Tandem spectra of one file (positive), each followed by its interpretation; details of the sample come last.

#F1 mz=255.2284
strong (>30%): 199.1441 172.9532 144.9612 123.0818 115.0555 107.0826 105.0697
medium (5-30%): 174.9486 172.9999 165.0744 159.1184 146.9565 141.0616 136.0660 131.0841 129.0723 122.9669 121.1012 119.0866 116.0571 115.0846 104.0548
No confident formula. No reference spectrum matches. RT = 34.8 min

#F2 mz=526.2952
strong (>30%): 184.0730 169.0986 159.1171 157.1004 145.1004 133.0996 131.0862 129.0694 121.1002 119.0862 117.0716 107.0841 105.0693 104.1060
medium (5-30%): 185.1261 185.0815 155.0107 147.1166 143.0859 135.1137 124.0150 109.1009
A weak lead: LPE 22:6, C27H44NO7P, [M+H]+. RT = 34.8 min.
Assigned peaks: 185.0815 C9H13O4+; 184.0730 C5H15NO4P+; 169.0986 C6H18O3P+; 159.1171 C12H15+; 157.1004 C12H13+; 155.0107 C3H8O5P+; 147.1166 C11H15+; 145.1004 C11H13+; 143.0859 C11H11+; 131.0862 C10H11+; 129.0694 C10H9+; 124.0150 C2H7NO3P+; 121.1002 C9H13+; 119.0862 C9H11+; 109.1009 C8H13+; 105.0693 C8H9+; 104.1060 C5H14NO+

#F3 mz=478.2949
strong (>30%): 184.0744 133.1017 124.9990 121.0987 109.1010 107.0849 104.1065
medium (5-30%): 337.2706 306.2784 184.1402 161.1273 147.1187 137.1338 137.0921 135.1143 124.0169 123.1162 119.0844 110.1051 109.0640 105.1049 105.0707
Best ion formula, uncertain: C23H45NO7P+. Class: Glycerophospholipids. RT = 34.8 min.
Assigned peaks: 306.2784 C20H36NO+; 184.0744 C5H15NO4P+; 133.1017 C10H13+; 124.9990 C2H6O4P+; 124.0169 C2H7NO3P+; 123.1162 C9H15+; 109.1010 C8H13+; 109.0640 C7H9O+; 107.0849 C8H11+; 105.0707 C8H9+; 104.1065 C5H14NO+

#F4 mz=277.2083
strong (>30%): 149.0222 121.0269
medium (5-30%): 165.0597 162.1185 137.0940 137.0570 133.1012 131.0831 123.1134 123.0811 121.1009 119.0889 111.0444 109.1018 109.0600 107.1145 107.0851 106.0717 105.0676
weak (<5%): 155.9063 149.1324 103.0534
No confident formula. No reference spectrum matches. RT = 34.8 min

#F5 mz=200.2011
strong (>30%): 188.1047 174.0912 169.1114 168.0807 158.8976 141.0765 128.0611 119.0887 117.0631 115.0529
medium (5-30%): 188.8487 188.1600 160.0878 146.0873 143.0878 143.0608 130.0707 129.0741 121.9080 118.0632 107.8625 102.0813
Best ion formula, uncertain: C12H26NO+. Much of the strong signal is not assigned to this ion. RT = 34.9 min

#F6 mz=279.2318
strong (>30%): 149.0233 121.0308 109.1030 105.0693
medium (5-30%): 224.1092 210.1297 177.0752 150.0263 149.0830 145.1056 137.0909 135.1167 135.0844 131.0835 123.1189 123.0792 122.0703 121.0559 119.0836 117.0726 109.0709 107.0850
Best ion formula, uncertain: C18H31O2+. Much of the strong signal is not assigned to this ion. RT = 34.9 min

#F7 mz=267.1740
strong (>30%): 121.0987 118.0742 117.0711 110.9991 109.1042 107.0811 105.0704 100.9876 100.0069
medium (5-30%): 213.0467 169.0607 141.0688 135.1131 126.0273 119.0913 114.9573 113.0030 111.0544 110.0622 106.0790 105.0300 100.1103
By mass alone: 107.0811 C3H11N2O2+, 105.0704 C8H9+. No confident formula. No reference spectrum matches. RT = 34.9 min

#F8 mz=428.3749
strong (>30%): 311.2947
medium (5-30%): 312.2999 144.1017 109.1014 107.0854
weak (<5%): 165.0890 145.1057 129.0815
Tentative formulas, best first: C25H50NO4+, score 0.81. Top candidate: [M+H]+ of C25H49NO4. If C25H50NO4+: peaks explained: 311.2947 C20H39O2+, 144.1017 C7H14NO2+, 109.1014 C8H13+, 107.0854 C8H11+. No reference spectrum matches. RT = 35.0 min

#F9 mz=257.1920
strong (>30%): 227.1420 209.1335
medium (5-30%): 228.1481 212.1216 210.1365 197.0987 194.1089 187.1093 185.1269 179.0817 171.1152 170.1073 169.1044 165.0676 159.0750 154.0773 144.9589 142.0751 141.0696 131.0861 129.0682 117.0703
Tentative formulas, best first: C18H25O+, score 0.51. If C18H25O+: peaks explained: 227.1420 C16H19O+, 209.1335 C16H17+, 141.0696 C11H9+, 131.0861 C10H11+, 117.0703 C9H9+. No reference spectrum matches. RT = 35.1 min

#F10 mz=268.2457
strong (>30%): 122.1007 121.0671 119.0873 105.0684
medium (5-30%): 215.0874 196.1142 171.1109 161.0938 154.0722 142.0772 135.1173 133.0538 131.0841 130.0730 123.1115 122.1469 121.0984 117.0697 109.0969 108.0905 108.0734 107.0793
No confident formula. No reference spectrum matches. RT = 35.1 min

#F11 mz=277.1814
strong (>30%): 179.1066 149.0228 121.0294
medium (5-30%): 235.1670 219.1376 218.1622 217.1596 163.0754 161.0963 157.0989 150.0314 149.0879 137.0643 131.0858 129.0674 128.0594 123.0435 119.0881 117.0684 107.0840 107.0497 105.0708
Ion C17H25O3+, likely [M+H]+ of C17H24O3; structure open. RT = 35.2 min.
Assigned peaks: 219.1376 C14H19O2+; 217.1596 C15H21O+; 179.1066 C11H15O2+; 163.0754 C10H11O2+; 161.0963 C11H13O+; 149.0228 C8H5O3+; 131.0858 C10H11+; 123.0435 C7H7O2+; 121.0294 C7H5O2+; 107.0497 C7H7O+; 105.0708 C8H9+

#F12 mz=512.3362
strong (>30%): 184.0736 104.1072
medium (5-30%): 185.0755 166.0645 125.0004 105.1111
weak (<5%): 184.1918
A weak lead: LPC 16:0;O, C24H50NO8P, [M+H]+. RT = 35.2 min.
Assigned peaks: 184.0736 C5H15NO4P+; 166.0645 C12H8N+; 125.0004 C2H6O4P+; 104.1072 C5H14NO+

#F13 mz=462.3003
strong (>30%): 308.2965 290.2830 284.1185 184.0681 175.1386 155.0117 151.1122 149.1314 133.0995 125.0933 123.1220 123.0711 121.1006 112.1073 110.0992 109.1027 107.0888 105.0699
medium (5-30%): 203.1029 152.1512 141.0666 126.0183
By mass alone: 151.1122 C10H15O+, 126.0183 C5H4NO3+, 121.1006 C9H13+, 105.0699 C8H9+. No confident formula. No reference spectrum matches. RT = 35.3 min

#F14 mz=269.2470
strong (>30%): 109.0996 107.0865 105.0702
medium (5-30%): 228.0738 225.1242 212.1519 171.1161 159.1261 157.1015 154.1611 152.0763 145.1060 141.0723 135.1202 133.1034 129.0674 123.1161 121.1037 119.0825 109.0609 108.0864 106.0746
Best ion formula, uncertain: C17H33O2+. Much of the strong signal is not assigned to this ion. RT = 35.3 min

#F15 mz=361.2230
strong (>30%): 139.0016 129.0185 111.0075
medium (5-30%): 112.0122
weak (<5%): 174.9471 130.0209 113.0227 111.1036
Best ion formula, uncertain: C18H33O7+. The call may need more than this one scan. RT = 35.4 min.
Assigned peaks: 129.0185 C5H5O4+; 111.0075 C5H3O3+
Ranked candidates for C18H32O7 [M+H]+: Tributyl citrate, CCCCOC(=O)CC(O)(CC(=O)OCCCC)C(=O)OCCCC: 47%; other: 53%

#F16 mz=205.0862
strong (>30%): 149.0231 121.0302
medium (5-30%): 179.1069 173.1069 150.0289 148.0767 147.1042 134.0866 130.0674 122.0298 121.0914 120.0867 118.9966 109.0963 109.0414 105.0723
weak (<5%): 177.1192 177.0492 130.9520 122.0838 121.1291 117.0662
Ion C12H13O3+, likely [M+H]+ of C12H12O3; structure open. Much of the strong signal is not assigned to this ion. RT = 35.4 min

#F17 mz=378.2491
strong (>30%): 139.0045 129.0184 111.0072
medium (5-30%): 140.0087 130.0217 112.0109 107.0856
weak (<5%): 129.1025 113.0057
By mass alone: 111.0072 C5H3O3+, 107.0856 C8H11+. No confident formula. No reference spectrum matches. RT = 35.4 min

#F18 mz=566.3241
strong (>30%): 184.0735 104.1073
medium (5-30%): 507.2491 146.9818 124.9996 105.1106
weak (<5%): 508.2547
A weak lead: LPC 20:4, C28H50NO7P, [M+Na]+. RT = 35.6 min.
Assigned peaks: 507.2491 C25H41NaO7P+; 146.9818 C2H5NaO4P+; 104.1073 C5H14NO+

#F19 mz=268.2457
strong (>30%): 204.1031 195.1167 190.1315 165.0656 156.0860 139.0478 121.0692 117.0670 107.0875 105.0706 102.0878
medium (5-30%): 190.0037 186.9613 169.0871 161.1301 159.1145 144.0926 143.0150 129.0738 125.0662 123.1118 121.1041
No confident formula. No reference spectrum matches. RT = 35.7 min

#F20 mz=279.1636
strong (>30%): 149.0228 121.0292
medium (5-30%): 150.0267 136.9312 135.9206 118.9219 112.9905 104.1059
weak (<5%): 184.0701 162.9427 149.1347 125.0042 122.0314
Tentative formulas, best first: C13H27O4S+, score 0.17. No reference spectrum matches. RT = 35.8 min

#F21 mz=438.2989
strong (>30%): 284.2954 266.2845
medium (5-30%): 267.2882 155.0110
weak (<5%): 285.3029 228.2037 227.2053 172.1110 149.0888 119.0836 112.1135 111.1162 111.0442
Composition C21H45NO6P+; not identified further. This scan alone may not settle the call. RT = 35.9 min.
Assigned peaks: 284.2954 C18H38NO+; 266.2845 C18H36N+; 155.0110 C3H8O5P+; 111.0442 C6H7O2+

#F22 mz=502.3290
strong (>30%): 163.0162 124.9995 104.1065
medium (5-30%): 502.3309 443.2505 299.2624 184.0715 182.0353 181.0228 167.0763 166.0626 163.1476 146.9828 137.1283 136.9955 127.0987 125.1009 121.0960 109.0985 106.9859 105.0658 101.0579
Best ion formula, uncertain: C26H49NO6P+. RT = 35.9 min.
Assigned peaks: 502.3309 C26H49NO6P+ (precursor); 299.2624 C21H33N+•; 166.0626 C5H13NO3P+; 163.1476 C12H19+; 163.0162 C5H8O4P+; 124.9995 C2H6O4P+; 104.1065 C5H14NO+

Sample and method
Listed for the study as a whole: rat, mouse
Acquired on: 6530 QTOF/MS
Preparation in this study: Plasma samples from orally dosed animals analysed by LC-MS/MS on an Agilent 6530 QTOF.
Material: plasma
Time: 2 h
Study: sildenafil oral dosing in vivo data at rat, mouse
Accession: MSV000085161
